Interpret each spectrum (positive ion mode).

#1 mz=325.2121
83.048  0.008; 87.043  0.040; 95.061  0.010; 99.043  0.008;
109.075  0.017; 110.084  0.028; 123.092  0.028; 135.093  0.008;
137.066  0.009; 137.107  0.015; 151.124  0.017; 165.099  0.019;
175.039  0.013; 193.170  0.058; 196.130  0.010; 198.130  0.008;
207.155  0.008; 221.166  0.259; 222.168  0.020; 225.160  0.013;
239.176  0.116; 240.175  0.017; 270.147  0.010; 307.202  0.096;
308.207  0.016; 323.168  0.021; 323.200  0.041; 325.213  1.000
Best ion formula, uncertain: C17H29N2O4+. Estimated probability 0.66. Retention 2.9 min.
Annotated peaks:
  325.213: precursor
  307.202: C17H27N2O3+ (loss of H2O)
  239.176: C13H23N2O2+ (loss of C4H6O2)
  225.160: C12H21N2O2+ (loss of C5H8O2)
  193.170: C12H21N2+ (loss of C5H8O4)
  175.039: C10H7O3+ (loss of C7H22N2O)
  151.124: C9H15N2+ (loss of C8H14O4)
  137.107: C8H13N2+ (loss of C9H16O4)
  123.092: C7H11N2+
  87.043: C4H7O2+

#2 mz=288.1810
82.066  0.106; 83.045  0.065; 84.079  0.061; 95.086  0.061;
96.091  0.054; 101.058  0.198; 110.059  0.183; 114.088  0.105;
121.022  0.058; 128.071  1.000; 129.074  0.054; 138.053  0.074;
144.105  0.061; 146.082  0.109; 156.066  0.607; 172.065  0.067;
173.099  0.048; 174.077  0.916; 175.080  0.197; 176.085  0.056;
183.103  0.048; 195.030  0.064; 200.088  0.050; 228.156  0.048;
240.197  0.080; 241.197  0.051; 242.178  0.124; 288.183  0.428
Ion formula C14H26NO5+; adduct and structure open. A better scan would help confirm this. Estimated probability 0.94. Retention 2.9 min.
Annotated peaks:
  288.183: precursor
  174.077: C7H12NO4+ (loss of C7H14O)
  156.066: C7H10NO3+ (loss of C7H16O2)
  146.082: C6H12NO3+ (loss of C8H14O2)
  128.071: C6H10NO2+ (loss of C8H16O3)
  95.086: C7H11+ (loss of C7H15NO5)
  82.066: C5H8N+

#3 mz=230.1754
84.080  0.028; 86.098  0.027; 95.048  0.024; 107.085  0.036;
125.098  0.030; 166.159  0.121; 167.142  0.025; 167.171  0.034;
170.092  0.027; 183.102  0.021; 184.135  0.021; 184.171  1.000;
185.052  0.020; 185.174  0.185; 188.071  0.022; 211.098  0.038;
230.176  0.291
Ion formula C12H24NO3+; adduct and structure open. A better scan would help confirm this. Retention 2.9 min.

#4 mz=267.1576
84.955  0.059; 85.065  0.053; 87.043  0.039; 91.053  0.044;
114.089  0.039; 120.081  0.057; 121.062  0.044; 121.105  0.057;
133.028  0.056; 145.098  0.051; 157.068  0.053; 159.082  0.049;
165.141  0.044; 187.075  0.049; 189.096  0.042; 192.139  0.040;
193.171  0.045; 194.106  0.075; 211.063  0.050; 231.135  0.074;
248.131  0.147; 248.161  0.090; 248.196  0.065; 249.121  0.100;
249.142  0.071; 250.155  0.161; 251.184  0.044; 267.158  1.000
Fragments with one fitting formula: 120.081 C8H10N+, 85.065 C5H9O+. Retention 2.9 min.

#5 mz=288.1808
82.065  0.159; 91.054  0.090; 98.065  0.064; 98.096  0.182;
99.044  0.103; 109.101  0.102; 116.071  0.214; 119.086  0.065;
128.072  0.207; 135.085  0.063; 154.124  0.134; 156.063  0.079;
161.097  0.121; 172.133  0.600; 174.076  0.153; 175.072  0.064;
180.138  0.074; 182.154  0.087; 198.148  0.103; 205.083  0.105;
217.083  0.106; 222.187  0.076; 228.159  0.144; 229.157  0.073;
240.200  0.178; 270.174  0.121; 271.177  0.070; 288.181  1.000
Best ion formula, uncertain: C14H26NO5+. Estimated probability 0.89. Retention 2.9 min.
Annotated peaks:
  288.181: precursor
  228.159: C12H22NO3+ (loss of C2H4O2)
  198.148: C11H20NO2+ (loss of C3H6O3)
  182.154: C11H20NO+ (loss of C3H6O4)
  180.138: C11H18NO+ (loss of C3H8O4)
  174.076: C7H12NO4+ (loss of C7H14O)
  172.133: C9H18NO2+ (loss of C5H8O3)
  161.097: C11H13O+ (loss of C3H13NO4)
  119.086: C9H11+ (loss of C5H15NO5)
  116.071: C5H10NO2+ (loss of C9H16O3)
  109.101: C8H13+ (loss of C6H13NO5)
  99.044: C5H7O2+ (loss of C9H19NO3)
  98.096: C6H12N+ (loss of C8H14O5)
  91.054: C7H7+ (loss of C7H19NO5)
  82.065: C5H8N+

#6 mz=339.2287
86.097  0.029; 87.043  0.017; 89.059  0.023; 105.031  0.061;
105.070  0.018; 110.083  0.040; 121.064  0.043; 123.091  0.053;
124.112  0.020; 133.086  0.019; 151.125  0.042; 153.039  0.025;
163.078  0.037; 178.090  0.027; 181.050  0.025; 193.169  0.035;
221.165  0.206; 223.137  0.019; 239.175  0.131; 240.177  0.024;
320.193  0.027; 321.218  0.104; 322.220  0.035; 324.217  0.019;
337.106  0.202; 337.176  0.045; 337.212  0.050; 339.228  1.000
Neutral losses: H2O to 321.218. Fragments with one fitting formula: 133.086 C6H13O3+, 124.112 C8H14N+, 123.091 C7H11N2+, 105.070 C8H9+. Retention 2.9 min.

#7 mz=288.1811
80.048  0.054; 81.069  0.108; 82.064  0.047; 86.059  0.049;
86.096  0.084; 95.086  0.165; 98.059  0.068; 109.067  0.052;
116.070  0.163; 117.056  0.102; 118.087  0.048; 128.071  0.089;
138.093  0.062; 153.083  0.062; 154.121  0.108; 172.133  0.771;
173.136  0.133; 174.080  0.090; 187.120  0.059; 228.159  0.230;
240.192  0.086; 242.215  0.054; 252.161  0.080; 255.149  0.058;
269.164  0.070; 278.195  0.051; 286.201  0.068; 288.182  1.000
Ranked ion formulas (unconfirmed): C14H26NO5+ (score 0.14, explains 33%). Neutral losses: 2 H2O to 252.161. Fragments with one fitting formula: 172.133 C9H18NO2+, 128.071 C6H10NO2+, 116.070 C5H10NO2+, 95.086 C7H11+. Retention 2.9 min.

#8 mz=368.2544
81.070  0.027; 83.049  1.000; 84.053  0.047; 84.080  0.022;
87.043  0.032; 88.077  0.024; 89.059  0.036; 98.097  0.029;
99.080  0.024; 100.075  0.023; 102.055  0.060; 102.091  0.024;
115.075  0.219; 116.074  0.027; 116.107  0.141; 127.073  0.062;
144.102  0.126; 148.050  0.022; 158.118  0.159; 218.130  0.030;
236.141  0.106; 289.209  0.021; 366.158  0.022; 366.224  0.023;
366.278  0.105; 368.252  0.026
C19H34N3O4+; most likely C19H33N3O4 as [M+H]+. No structure assigned. A better scan would help confirm this. Estimated probability 0.77. Retention 2.9 min.
Annotated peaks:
  368.252: precursor
  236.141: C14H20O3+•
  158.118: C8H16NO2+
  144.102: C7H14NO2+
  116.107: C6H14NO+
  115.075: C6H11O2+
  102.055: C4H8NO2+
  83.049: C5H7O+

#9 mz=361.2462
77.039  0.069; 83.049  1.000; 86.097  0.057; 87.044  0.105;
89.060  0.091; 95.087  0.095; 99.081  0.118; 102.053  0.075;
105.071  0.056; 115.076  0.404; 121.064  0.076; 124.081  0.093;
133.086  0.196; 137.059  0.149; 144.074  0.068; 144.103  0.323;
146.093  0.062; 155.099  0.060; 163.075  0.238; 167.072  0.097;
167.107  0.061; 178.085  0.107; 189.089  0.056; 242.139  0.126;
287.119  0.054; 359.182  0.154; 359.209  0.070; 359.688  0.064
Fragments with one fitting formula: 167.107 C10H15O2+, 133.086 C6H13O3+, 115.076 C6H11O2+, 99.081 C6H11O+, 89.060 C4H9O2+, 87.044 C4H7O2+, 86.097 C5H12N+, 83.049 C5H7O+, 77.039 C6H5+. Retention 2.9 min.

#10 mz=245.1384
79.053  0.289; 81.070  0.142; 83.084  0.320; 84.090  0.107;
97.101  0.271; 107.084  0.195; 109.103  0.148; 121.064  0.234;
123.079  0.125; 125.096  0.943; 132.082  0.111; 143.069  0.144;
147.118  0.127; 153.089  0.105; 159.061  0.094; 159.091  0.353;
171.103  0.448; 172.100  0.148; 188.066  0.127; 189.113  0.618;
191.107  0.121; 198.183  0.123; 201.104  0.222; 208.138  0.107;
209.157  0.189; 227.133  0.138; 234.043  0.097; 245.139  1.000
Ion formula C12H21O5+; adduct and structure open. Retention 2.9 min.

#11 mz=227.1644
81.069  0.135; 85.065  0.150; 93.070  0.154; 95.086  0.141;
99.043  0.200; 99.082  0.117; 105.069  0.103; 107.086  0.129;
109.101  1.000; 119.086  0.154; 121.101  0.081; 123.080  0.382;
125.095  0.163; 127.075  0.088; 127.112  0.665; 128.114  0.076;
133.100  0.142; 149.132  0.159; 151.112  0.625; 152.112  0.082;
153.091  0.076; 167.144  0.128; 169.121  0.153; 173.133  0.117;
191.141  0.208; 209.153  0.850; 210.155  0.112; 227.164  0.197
C13H23O3+; most likely C13H22O3 as [M+H]+. No structure assigned. Estimated probability 0.90. Retention 3.0 min.
Candidates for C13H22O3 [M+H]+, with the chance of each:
  6,6-dimethyl-2,5,10-undecanetrione, CC(=O)CCCC(C)(C)C(=O)CCC(C)=O 0.19
  something else 0.81
Annotated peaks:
  227.164: precursor
  209.153: C13H21O2+ (loss of H2O)
  173.133: C13H17+ (loss of 3 H2O)
  169.121: C10H17O2+ (loss of C3H6O)
  167.144: C11H19O+ (loss of C2H4O2)
  153.091: C9H13O2+ (loss of C4H10O)
  151.112: C10H15O+ (loss of C3H8O2)
  149.132: C11H17+ (loss of C2H6O3)
  133.100: C10H13+ (loss of C3H10O3)
  127.112: C8H15O+ (loss of C5H8O2)
  127.075: C7H11O2+ (loss of C6H12O)
  123.080: C8H11O+ (loss of C5H12O2)
  121.101: C9H13+ (loss of C4H10O3)
  119.086: C9H11+ (loss of C4H12O3)
  109.101: C8H13+ (loss of C5H10O3)
  107.086: C8H11+ (loss of C5H12O3)
  105.069: C8H9+ (loss of C5H14O3)
  99.043: C5H7O2+ (loss of C8H16O)
  95.086: C7H11+ (loss of C6H12O3)
  93.070: C7H9+ (loss of C6H14O3)
  85.065: C5H9O+ (loss of C8H14O2)
  81.069: C6H9+ (loss of C7H14O3)

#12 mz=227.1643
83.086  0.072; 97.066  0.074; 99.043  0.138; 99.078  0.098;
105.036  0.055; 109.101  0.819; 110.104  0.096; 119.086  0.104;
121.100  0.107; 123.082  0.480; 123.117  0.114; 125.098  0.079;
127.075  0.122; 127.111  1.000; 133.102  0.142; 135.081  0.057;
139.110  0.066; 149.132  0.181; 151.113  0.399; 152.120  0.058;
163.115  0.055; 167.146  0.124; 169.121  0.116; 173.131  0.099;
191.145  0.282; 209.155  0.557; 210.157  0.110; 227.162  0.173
C13H23O3+; most likely C13H22O3 as [M+H]+. No structure assigned. A better scan would help confirm this. Estimated probability 0.90. Retention 3.0 min.
Annotated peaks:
  227.162: precursor
  149.132: C11H17+ (loss of C2H6O3)
  127.111: C8H15O+ (loss of C5H8O2)
  127.075: C7H11O2+ (loss of C6H12O)
  123.117: C9H15+ (loss of C4H8O3)
  121.100: C9H13+ (loss of C4H10O3)
  119.086: C9H11+ (loss of C4H12O3)
  109.101: C8H13+ (loss of C5H10O3)
  97.066: C6H9O+ (loss of C7H14O2)
  83.086: C6H11+ (loss of C7H12O3)

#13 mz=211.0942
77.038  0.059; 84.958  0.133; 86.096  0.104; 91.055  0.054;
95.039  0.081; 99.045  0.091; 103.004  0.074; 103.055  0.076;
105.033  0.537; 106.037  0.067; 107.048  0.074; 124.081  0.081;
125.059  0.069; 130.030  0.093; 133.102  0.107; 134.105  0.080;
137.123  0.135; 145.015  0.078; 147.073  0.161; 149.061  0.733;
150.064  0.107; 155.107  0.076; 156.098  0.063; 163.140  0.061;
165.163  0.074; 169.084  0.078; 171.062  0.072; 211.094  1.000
Neutral losses: C2H2O to 169.084. Fragments with one fitting formula: 155.107 C9H15O2+. Retention 3.0 min.

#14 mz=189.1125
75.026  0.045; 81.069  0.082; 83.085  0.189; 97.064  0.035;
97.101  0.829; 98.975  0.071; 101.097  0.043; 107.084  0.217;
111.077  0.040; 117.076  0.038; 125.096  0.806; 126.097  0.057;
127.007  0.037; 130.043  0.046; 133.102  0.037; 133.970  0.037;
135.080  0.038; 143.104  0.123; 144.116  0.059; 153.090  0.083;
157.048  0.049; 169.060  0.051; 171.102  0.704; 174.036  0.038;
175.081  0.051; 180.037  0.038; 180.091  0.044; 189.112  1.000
Tentatively Azelaic acid, O=C(O)CCCCCCCC(=O)O (C9H16O4, [M+H]+). Class: Fatty Acyls. A better scan would help confirm this. Estimated probability 0.64. Retention 3.0 min.
Candidates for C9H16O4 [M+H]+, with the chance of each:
  Azelaic acid, O=C(O)CCCCCCCC(=O)O 0.64
  something else 0.36
Annotated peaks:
  189.112: precursor
  171.102: C9H15O3+ (loss of H2O)
  135.080: C9H11O+ (loss of 3 H2O)
  125.096: C8H13O+ (loss of CH2O2 + H2O)
  101.097: C6H13O+ (loss of C3H4O3)
  97.101: C7H13+ (loss of C2H4O4)
  83.085: C6H11+ (loss of C3H6O4)
  81.069: C6H9+ (loss of C3H8O4)

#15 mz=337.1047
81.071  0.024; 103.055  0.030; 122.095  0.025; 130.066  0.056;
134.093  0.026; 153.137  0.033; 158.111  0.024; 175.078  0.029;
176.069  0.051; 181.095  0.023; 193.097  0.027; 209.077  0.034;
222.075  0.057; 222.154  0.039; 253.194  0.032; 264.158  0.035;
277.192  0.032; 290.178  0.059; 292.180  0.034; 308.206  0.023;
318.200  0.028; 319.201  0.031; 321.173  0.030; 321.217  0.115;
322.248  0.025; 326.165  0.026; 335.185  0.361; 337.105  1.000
Best ion formula, uncertain: C18H18NaO5+. A better scan would help confirm this. Retention 3.1 min.

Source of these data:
Sample origin: Homo sapiens
MS platform: maXis
Preparation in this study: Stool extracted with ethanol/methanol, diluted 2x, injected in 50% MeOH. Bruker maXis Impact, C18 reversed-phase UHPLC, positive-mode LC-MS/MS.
Treatment: antibiotic use within <1 week
Extract: 90% EtOH
Material: stool
Clinical group: vaginal birth
Data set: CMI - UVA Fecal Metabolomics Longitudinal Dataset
